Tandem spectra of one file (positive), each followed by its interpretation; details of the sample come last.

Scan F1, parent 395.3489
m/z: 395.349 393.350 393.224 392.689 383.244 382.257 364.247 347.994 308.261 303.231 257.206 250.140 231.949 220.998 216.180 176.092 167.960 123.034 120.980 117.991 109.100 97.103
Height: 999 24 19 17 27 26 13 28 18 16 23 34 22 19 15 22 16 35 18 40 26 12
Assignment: Ion formula probably C25H47O3+. Another ion of the same compound would help confirm this. RT = 728 s

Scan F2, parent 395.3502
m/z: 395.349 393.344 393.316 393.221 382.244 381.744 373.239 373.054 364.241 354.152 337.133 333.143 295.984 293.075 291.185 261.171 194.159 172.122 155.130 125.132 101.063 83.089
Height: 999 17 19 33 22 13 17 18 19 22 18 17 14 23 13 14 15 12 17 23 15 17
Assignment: Ion formula probably C25H47O3+. Another ion of the same compound would help confirm this. RT = 729 s

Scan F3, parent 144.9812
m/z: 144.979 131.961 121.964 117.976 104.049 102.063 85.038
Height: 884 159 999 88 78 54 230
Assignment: No confident match or formula. RT = 731 s

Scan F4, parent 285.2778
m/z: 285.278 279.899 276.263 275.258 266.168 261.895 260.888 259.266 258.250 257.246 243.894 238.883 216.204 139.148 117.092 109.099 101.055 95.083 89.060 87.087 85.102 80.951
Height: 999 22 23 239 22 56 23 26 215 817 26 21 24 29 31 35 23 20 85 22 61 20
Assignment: [M+H]+ of C18H36O2; a weak lead is ethyl hexadecanoate, CCCCCCCCCCCCCCCC(=O)OCC or something close to it. Likely class: Fatty Acyls. A better scan would help confirm this. Confidence 0.52. RT = 731 s.
Annotated peaks: 85.102 = C6H13+; 257.246 = C16H33O2+ (C2H4 lost); 285.278 = C18H37O2+ precursor
Chance of each structure for C18H36O2 [M+H]+: ethyl hexadecanoate, CCCCCCCCCCCCCCCC(=O)OCC 0.52; none of these 0.48

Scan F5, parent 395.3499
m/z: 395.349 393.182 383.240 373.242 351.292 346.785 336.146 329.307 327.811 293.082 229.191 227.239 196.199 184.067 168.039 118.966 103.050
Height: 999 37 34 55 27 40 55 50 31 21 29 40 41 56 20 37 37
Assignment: Ion formula probably C25H47O3+. Another ion of the same compound would help confirm this. RT = 731 s

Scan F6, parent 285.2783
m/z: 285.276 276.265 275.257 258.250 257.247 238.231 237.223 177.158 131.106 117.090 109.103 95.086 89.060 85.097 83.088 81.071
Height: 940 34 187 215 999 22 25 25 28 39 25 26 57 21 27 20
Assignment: [M+H]+ of C18H36O2; probably ethyl hexadecanoate, CCCCCCCCCCCCCCCC(=O)OCC or a near isomer. Likely class: Fatty Acyls. Confidence 0.71. RT = 732 s.
Annotated peaks: 257.247 = C16H33O2+ (C2H4 lost); 285.276 = C18H37O2+ precursor
Chance of each structure for C18H36O2 [M+H]+: ethyl hexadecanoate, CCCCCCCCCCCCCCCC(=O)OCC 0.71; none of these 0.29

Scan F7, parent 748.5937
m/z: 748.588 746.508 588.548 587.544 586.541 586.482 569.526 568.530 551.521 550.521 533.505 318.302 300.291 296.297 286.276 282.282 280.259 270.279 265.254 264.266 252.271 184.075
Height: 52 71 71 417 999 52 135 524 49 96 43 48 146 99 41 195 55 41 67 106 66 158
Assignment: C41H82NO10+; most likely C41H81NO10 as [M+H]+. No structure assigned. Confidence 0.87. RT = 736 s.
Annotated peaks: 184.075 = C12H10NO+; 264.266 = C18H34N+; 265.254 = C18H33O+; 270.279 = C17H36NO+; 300.291 = C18H38NO2+; 318.302 = C18H40NO3+; 550.521 = C35H68NO3+ (C6H14O7 lost); 551.521 = C39H67O+ (C2H15NO9 lost); 568.530 = C35H70NO4+ (C6H12O6 lost); 569.526 = C39H69O2+ (C2H13NO8 lost); 586.541 = C35H72NO5+ (C6H10O5 lost); 748.588 = C41H82NO10+ precursor

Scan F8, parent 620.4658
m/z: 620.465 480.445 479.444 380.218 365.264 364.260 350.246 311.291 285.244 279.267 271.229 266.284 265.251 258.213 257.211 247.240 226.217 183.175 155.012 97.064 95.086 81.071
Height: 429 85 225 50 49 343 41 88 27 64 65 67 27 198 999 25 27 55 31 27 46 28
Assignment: Tentatively the lipid PE O-28:1 (C33H66NO7P, [M+H]+). Confidence 0.55. RT = 737 s.
Annotated peaks: 95.086 = C7H11+; 183.175 = C12H23O+; 257.211 = C15H29O3+; 266.284 = C18H36N+; 279.267 = C19H35O+; 311.291 = C20H39O2+; 350.246 = C17H37NO4P+; 364.260 = C18H39NO4P+; 380.218 = C17H35NO6P+; 479.444 = C31H59O3+ (C2H8NO4P lost); 620.465 = C33H67NO7P+ precursor

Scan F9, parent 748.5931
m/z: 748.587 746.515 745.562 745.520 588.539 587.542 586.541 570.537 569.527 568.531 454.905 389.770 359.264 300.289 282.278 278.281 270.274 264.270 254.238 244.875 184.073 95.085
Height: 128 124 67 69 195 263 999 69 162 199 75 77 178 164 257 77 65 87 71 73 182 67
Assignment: Likely the lipid HexCer 35:0;O4 (C41H81NO10, [M+H]+). Confidence 0.74. RT = 737 s.
Annotated peaks: 95.085 = C7H11+; 264.270 = C18H34N+; 282.278 = C18H36NO+; 300.289 = C18H38NO2+; 568.531 = C35H70NO4+ (C6H12O6 lost); 569.527 = C39H69O2+ (C2H13NO8 lost); 586.541 = C35H72NO5+ (C6H10O5 lost); 748.587 = C41H82NO10+ precursor

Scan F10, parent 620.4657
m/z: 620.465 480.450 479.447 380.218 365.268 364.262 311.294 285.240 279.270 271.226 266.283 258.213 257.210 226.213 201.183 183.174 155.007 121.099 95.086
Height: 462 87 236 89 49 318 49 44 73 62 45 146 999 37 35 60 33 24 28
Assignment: Tentatively the lipid PE O-28:1 (C33H66NO7P, [M+H]+). Confidence 0.56. RT = 739 s.
Annotated peaks: 183.174 = C12H23O+; 257.210 = C15H29O3+; 266.283 = C18H36N+; 271.226 = C16H31O3+; 279.270 = C19H35O+; 285.240 = C17H33O3+; 311.294 = C20H39O2+; 364.262 = C18H39NO4P+; 380.218 = C17H35NO6P+; 479.447 = C31H59O3+ (C2H8NO4P lost); 620.465 = C33H67NO7P+ precursor

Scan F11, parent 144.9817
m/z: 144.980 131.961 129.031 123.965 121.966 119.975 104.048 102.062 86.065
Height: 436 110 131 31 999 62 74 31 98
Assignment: Reads as inorganic or metal-containing ion. Confidence 0.80. RT = 742 s

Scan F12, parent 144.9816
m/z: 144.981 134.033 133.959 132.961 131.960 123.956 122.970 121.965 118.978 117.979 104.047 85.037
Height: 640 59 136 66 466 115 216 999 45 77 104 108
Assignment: Reads as inorganic or metal-containing ion. Confidence 0.80. RT = 744 s

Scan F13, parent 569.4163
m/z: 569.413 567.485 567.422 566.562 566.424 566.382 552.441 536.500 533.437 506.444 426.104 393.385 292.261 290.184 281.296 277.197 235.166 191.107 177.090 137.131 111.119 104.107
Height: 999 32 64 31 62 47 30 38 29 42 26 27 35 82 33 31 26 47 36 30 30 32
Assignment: Mass differences fit HCl to 533.437, C6H8O6 to 393.385. Small ions: 104.107 C5H14NO+. Commonly read as 104.107 (choline), though other structures fit. RT = 745 s

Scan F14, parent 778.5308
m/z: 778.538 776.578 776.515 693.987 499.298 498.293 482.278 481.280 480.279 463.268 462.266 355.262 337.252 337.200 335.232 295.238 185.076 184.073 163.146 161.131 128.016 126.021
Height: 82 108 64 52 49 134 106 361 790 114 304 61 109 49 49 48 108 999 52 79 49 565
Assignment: Ion formula probably C44H77NO8P+. A better scan would help confirm this. Confidence 0.65. RT = 746 s.
Annotated peaks: 161.131 = C12H17+; 163.146 = C12H19+; 184.073 = C5H15NO4P+; 335.232 = C17H36O4P+; 337.200 = C19H29O5+; 498.293 = C26H45NO6P+; 778.538 = C44H77NO8P+ precursor

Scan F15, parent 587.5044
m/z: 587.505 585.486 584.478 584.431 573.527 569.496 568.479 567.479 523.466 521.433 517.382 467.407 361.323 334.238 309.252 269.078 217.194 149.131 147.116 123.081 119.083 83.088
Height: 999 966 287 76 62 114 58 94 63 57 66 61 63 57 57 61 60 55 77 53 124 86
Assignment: The ion is C38H67O4+. A better scan would help confirm this. RT = 746 s

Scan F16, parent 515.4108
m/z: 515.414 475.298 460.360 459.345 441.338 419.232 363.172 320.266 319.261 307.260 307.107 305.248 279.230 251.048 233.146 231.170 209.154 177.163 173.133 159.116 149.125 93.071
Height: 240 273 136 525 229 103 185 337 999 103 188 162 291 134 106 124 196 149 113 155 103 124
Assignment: Ion formula probably C33H55O4+. A better scan would help confirm this. Confidence 0.89. RT = 747 s.
Annotated peaks: 159.116 = C12H15+; 173.133 = C13H17+; 177.163 = C13H21+; 209.154 = C13H21O2+; 279.230 = C18H31O2+; 305.248 = C20H33O2+; 307.260 = C20H35O2+; 319.261 = C21H35O2+ (C12H20O2 lost); 441.338 = C29H45O3+ (C4H10O lost); 459.345 = C29H47O4+ (C4H8 lost)

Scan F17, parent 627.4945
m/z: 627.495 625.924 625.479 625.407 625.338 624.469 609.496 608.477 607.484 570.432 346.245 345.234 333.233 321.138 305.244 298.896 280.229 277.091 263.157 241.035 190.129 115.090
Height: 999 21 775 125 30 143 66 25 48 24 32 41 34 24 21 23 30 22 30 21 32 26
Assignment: Ion formula probably C38H68NaO5+. Another ion of the same compound would help confirm this. RT = 747 s

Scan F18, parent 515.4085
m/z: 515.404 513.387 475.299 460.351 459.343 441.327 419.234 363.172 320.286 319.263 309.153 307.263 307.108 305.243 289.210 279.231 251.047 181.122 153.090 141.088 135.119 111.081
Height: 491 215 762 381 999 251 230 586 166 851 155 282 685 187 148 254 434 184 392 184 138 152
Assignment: Ion formula probably C33H55O4+. A better scan would help confirm this. Much of the strong signal is not assigned to this ion. RT = 748 s

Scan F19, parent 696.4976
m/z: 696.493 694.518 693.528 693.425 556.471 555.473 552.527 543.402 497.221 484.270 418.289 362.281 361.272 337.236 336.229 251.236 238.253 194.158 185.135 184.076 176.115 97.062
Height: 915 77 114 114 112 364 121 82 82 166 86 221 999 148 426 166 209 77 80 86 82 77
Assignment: Ion formula probably C39H71NO7P+. Likely class: Glycerophospholipids. Confidence 0.76. RT = 748 s.
Annotated peaks: 184.076 = C12H10NO+; 238.253 = C16H32N+; 251.236 = C17H31O+; 337.236 = C20H33O4+; 361.272 = C23H37O3+; 555.473 = C37H63O3+ (C2H8NO4P lost); 556.471 = C36H62NO3+ (C3H9O4P lost); 696.493 = C39H71NO7P+ precursor

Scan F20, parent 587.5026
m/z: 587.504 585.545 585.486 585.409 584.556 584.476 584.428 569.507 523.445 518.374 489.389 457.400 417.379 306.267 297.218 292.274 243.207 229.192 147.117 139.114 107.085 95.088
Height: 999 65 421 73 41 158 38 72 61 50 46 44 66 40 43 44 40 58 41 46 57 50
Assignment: Ion formula probably C38H67O4+. A better scan would help confirm this. RT = 749 s

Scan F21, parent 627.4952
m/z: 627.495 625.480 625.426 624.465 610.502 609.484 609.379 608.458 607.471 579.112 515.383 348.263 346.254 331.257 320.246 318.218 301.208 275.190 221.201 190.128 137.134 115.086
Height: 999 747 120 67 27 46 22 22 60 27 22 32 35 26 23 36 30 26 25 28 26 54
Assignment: Ion formula probably C38H68NaO5+. Another ion of the same compound would help confirm this. RT = 750 s

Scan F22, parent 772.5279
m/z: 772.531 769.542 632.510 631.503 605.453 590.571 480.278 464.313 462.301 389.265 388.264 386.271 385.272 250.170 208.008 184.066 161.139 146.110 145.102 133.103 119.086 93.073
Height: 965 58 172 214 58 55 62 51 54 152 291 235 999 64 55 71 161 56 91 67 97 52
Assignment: Tentatively the lipid PE O-40:9 (C45H74NO7P, [M+H]+). Confidence 0.60. RT = 751 s.
Annotated peaks: 119.086 = C9H11+; 388.264 = C27H34NO+; 389.265 = C24H37O4+; 462.301 = C30H40NO3+; 632.510 = C39H71NO3P+ (C6H4O4 lost); 772.531 = C45H75NO7P+ precursor

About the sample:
Species: Mus musculus
Acquired on: maXis
Preparation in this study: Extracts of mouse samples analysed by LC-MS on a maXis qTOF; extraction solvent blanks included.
Sample metadata: genotype: wild type; model: MUP-uPA
Project: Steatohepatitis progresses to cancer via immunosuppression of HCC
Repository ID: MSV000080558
